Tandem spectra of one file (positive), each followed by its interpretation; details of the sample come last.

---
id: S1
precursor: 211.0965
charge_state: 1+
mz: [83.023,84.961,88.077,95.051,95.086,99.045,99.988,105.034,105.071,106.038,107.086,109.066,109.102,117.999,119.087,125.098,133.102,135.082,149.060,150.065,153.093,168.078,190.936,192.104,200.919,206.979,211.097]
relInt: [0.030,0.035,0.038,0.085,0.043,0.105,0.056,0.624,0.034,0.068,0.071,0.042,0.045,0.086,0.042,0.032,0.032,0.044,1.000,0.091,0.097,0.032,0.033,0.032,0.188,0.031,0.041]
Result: [M+H]+ of C11H14O4; a weak lead is 2-(2-Hydroxyethoxy)ethyl benzoate, O=C(OCCOCCO)c1ccccc1 or something close to it. Class: Benzene and substituted derivatives. Estimated probability 0.52. tR 1.9 min.
Structure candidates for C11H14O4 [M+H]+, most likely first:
  2-(2-Hydroxyethoxy)ethyl benzoate, O=C(OCCOCCO)c1ccccc1: 0.43
  not listed: 0.57
Peak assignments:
  211.097: precursor
  149.060: C9H9O2+ (loss of C2H6O2)
  135.082: C9H11O+ (loss of C2H4O3)
  119.087: C9H11+ (loss of C2H4O4)
  109.102: C8H13+
  109.066: C7H9O+
  107.086: C8H11+
  105.034: C7H5O+
  99.045: C5H7O2+
  95.086: C7H11+

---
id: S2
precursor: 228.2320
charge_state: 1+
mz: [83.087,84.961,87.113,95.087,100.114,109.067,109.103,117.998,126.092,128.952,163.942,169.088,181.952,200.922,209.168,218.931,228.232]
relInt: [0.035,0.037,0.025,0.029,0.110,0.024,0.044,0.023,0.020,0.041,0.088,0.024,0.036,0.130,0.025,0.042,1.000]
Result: Likely inorganic or metal-containing ion. A better scan would help confirm this. Estimated probability 0.78. tR 1.9 min.

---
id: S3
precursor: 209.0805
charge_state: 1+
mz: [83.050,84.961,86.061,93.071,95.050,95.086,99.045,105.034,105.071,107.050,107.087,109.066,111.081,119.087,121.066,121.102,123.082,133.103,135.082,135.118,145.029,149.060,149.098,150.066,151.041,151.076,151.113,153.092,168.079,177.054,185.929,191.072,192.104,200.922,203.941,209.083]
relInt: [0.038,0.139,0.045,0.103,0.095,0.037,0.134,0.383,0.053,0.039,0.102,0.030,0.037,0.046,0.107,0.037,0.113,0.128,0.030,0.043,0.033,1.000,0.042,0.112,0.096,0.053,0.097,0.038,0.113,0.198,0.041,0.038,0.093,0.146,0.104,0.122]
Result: C11H13O4+; most likely C11H12O4 as [M+H]+. No structure assigned. Estimated probability 0.77. tR 1.9 min.
Peak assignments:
  209.083: precursor
  168.079: C9H12O3+•
  151.076: C9H11O2+ (loss of C2H2O2)
  149.060: C9H9O2+ (loss of C2H4O2)
  119.087: C9H11+ (loss of C2H2O4)
  107.087: C8H11+
  105.071: C8H9+
  105.034: C7H5O+
  99.045: C5H7O2+
  95.050: C6H7O+
  93.071: C7H9+

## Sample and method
Mass spectrometer: Q Exactive
Study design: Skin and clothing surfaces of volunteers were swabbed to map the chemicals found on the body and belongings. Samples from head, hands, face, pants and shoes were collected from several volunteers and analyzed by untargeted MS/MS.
Run details: run type: blank
Title: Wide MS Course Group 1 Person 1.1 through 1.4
